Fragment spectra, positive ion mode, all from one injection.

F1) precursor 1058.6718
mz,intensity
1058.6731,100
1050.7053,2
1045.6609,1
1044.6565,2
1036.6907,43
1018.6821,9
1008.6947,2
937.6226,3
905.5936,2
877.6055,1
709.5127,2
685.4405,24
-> Best ion formula, uncertain: C53H93N7NaO13+. It comes off at 609 s.

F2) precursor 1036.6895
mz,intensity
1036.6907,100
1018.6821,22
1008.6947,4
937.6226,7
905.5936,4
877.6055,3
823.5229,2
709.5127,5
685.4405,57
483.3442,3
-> C53H94N7O13+; most likely C53H93N7O13 as [M+H]+. No structure assigned. It comes off at 609 s.
Annotated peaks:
- 937.6226: C48H85N6O12+ loss of C5H9NO
- 1008.6947: C52H94N7O12+ loss of CO
- 1018.6821: C53H92N7O12+ loss of H2O
- 1036.6907: precursor

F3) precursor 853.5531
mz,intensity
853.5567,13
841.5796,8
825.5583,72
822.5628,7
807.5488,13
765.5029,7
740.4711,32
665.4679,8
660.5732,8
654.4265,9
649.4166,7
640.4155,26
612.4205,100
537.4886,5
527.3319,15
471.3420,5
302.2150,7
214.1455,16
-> Best ion formula, uncertain: C44H77N4O12+. It comes off at 595 s.
Structure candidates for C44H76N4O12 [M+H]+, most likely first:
- Verticilide A1, CCCCCC1OC(=O)C(C)N(C)C(=O)C(CCCCC)OC(=O)C(C)N(C)C(=O)C(CCCCC)OC(=O)C(C)N(C)C(=O)C(CCCCC)OC(=O)C(C)N(C)C1=O, p=0.38
- something else, p=0.62
Annotated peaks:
- 214.1455: C14H18N2+•
- 471.3420: C25H47N2O6+
- 527.3319: C27H47N2O8+
- 612.4205: C32H58N3O8+
- 640.4155: C33H58N3O9+
- 665.4679: C32H65N4O10+
- 765.5029: C40H69N4O10+ loss of C4H8O2
- 807.5488: C43H75N4O10+ loss of CH2O2
- 825.5583: C43H77N4O11+ loss of CO
- 853.5567: precursor

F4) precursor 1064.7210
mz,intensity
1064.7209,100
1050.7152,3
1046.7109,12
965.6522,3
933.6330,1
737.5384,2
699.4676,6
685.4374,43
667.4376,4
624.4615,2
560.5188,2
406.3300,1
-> Best ion formula, uncertain: C55H98N7O13+. This scan alone may not settle the call. It comes off at 588 s.
Structure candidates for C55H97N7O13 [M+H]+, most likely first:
- CCC(C)C1NC(=O)C(CC(C)C)NC(=O)C(CC(=O)O)NC(=O)C(CC(C)C)NC(=O)C(CC(C)C)NC(=O)C(CC(C)C)NC(=O)C(CCC(=O)O)NC(=O)CC(CCCCCCCCCCC(C)C)OC1=O, p=0.24
- Pumilacidin D, CC(C)CCCCCCCCCCCC1CC(O)=NC(CCC(=O)O)C(O)=NC(CC(C)C)C(O)=NC(CC(C)C)C(O)=NC(CC(C)C)C(O)=NC(CC(=O)O)C(O)=NC(CC(C)C)C(O)=NC(C(C)C)C(=O)O1, p=0.05
- something else, p=0.71
Annotated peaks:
- 965.6522: C50H89N6O12+ loss of C5H9NO
- 1046.7109: C55H96N7O12+ loss of H2O
- 1064.7209: precursor

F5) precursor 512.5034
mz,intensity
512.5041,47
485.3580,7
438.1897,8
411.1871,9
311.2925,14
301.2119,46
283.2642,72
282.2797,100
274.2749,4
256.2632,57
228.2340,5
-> Best ion formula, uncertain: C32H66NO3+. This scan alone may not settle the call. It comes off at 592 s.
Annotated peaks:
- 256.2632: C16H34NO+
- 274.2749: C16H36NO2+
- 282.2797: C18H36NO+
- 283.2642: C18H35O2+
- 512.5041: precursor

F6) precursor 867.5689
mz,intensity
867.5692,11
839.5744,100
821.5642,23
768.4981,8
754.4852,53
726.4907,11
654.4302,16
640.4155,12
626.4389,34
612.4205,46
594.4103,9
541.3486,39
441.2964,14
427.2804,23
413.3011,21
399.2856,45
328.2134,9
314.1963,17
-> Losses from the precursor: CO to 839.5744, CH2O2 to 821.5642. It comes off at 597 s.

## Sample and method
Organism or sample type: Bacillus
Acquired on: Waters Vion IMS QTof
Material: fermentation broth supernatant
Strain: Bacillus phylogenetic group B2
Extract: ethyl acetate
Sample metadata: chromatography: Reversed phase; ACQUITY UPLC BEH C18 (50 x 2.1mm,1.7um)
Title: Metabolomics and Molecular Networking-Guided Screening of Bacillus-Derived Bioactive Compounds Against a Highly Lethal Vibrio Species
Accession: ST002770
